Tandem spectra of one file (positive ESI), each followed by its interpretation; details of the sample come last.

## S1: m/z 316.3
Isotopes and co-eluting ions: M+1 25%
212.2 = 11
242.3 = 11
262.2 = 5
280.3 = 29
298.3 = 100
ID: Ion formula probably C18H38NO3+. A better scan would help confirm this. It comes off at 33.7 min. CE 35.

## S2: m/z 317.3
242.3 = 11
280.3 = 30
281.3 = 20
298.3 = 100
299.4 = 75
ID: Ion formula probably C18H38NO3+. The selected precursor is its M+1 isotope peak. It comes off at 33.8 min. CE 35.

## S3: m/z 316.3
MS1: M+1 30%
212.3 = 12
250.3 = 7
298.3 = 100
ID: Ion formula probably C18H38NO3+. A better scan would help confirm this. It comes off at 33.8 min. CE 35.

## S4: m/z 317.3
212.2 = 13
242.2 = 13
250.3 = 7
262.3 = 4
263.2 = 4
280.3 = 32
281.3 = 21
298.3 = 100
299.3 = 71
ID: Ion formula probably C18H38NO3+. The selected precursor is its M+1 isotope peak. It comes off at 33.8 min. CE 35.

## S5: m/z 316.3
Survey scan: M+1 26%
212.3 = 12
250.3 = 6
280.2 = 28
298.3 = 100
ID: Ion formula probably C18H38NO3+. A better scan would help confirm this. It comes off at 33.8 min. CE 35.

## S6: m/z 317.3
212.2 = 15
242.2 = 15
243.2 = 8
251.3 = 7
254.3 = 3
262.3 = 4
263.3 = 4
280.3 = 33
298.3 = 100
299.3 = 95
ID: Ion formula probably C18H38NO3+. The selected precursor is its M+1 isotope peak. It comes off at 33.8 min. CE 35.

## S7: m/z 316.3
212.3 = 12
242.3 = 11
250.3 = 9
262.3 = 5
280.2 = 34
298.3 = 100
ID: Ion formula probably C18H38NO3+. A better scan would help confirm this. The spectrum may be mixed. It comes off at 33.8 min. CE 35.

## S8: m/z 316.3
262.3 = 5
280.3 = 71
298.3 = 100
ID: The ion is C18H38NO3+. A better scan would help confirm this. The spectrum may be mixed. It comes off at 34.0 min. CE 35.

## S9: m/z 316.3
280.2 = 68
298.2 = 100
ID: The ion is C18H38NO3+. A better scan would help confirm this. The spectrum may be mixed. It comes off at 34.0 min. CE 35.

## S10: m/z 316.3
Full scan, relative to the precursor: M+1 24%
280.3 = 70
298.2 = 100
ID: The ion is C18H38NO3+. A better scan would help confirm this. It comes off at 34.1 min. CE 35.

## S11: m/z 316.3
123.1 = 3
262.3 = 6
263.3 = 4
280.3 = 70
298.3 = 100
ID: The ion is C18H38NO3+. A better scan would help confirm this. The spectrum may be mixed. It comes off at 34.1 min. CE 35.

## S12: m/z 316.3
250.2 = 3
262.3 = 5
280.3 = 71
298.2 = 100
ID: The ion is C18H38NO3+. A better scan would help confirm this. The spectrum may be mixed. It comes off at 34.1 min. CE 35.

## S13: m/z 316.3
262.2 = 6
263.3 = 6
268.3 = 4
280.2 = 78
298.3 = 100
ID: Ion formula probably C18H38NO3+. A better scan would help confirm this. Confidence 0.69. The spectrum may be mixed. It comes off at 34.5 min. CE 35.
Possible structures for C18H37NO3 [M+H]+ (probability): Prosopine, CC(O)CCCCCCCCCCC1CCC(O)C(CO)N1, p=0.24; none of these, p=0.76

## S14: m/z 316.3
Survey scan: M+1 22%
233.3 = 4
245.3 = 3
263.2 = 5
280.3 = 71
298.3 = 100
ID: Ion formula probably C18H38NO3+. A better scan would help confirm this. It comes off at 34.5 min. CE 35.

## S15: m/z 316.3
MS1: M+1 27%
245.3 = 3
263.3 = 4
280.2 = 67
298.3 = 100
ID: Ion formula probably C18H38NO3+. A better scan would help confirm this. It comes off at 34.5 min. CE 35.

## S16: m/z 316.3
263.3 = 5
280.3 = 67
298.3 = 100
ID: Ion formula probably C18H38NO3+. A better scan would help confirm this. The spectrum may be mixed. It comes off at 34.6 min. CE 35.

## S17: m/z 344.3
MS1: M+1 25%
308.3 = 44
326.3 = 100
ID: Ion formula probably C20H42NO3+. It comes off at 36.9 min. CE 35.

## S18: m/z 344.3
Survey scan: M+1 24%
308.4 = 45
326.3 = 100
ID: The ion is C20H42NO3+. A better scan would help confirm this. It comes off at 36.9 min. CE 35.

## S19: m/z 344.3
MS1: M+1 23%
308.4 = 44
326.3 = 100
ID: The ion is C20H42NO3+. A better scan would help confirm this. It comes off at 36.9 min. CE 35.

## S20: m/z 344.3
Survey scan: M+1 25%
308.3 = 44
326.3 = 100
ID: The ion is C20H42NO3+. A better scan would help confirm this. It comes off at 37.0 min. CE 35.

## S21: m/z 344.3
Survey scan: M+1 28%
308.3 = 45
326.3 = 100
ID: The ion is C20H42NO3+. A better scan would help confirm this. It comes off at 37.0 min. CE 35.

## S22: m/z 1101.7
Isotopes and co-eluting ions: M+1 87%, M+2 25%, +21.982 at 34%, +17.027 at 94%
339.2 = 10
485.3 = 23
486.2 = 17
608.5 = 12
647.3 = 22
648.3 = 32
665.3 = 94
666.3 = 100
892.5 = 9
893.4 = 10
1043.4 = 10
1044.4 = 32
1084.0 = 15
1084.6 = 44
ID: Tentatively Aureobasidin A, CCC(C)C1NC(=O)C2CCCN2C(=O)C(Cc2ccccc2)N(C)C(=O)C(Cc2ccccc2)NC(=O)C(C(C)C)N(C)C(=O)C(C(C)CC)OC(=O)C(C(C)(C)O)N(C)C(=O)C(CC(C)C)NC(=O)C(C(C)C)N(C)C1=O or a related isomer (C60H92N8O11, [M+H]+). Confidence 0.56. It comes off at 38.1 min. CE 35.

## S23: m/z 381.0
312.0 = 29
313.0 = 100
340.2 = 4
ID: Reads as inorganic or metal-containing ion. Confidence 0.65. It comes off at 38.2 min. CE 35.

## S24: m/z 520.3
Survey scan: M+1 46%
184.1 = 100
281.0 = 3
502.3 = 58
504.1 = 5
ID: Ion formula probably C26H51NO7P+. A better scan would help confirm this. Confidence 0.76. It comes off at 39.3 min. CE 35.

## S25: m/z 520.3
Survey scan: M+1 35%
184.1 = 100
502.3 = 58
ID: Ion formula probably C26H51NO7P+. A better scan would help confirm this. Confidence 0.76. It comes off at 39.3 min. CE 35.

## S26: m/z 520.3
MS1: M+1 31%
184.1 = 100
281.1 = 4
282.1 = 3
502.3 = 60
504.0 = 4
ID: Ion formula probably C26H51NO7P+. A better scan would help confirm this. It comes off at 39.4 min. CE 35.

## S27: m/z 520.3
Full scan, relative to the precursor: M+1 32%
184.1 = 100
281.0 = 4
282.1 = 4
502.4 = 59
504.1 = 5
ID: Ion formula probably C26H51NO7P+. A better scan would help confirm this. It comes off at 39.4 min. CE 35.

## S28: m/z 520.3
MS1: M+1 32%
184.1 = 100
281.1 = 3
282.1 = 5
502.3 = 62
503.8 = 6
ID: Ion formula probably C26H51NO7P+. A better scan would help confirm this. Confidence 0.70. It comes off at 39.4 min. CE 35.

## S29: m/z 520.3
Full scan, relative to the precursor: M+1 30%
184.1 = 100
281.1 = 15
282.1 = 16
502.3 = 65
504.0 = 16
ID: Ion formula probably C26H51NO7P+. It comes off at 39.5 min. CE 35.

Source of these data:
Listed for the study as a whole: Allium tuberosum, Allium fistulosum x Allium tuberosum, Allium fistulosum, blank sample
Instrument: LTQ-FT (Thermo Fisher Scientific)
Run details: cultivar: Nissatonegi; tissue: leaf; organism: Allium fistulosum
Dataset: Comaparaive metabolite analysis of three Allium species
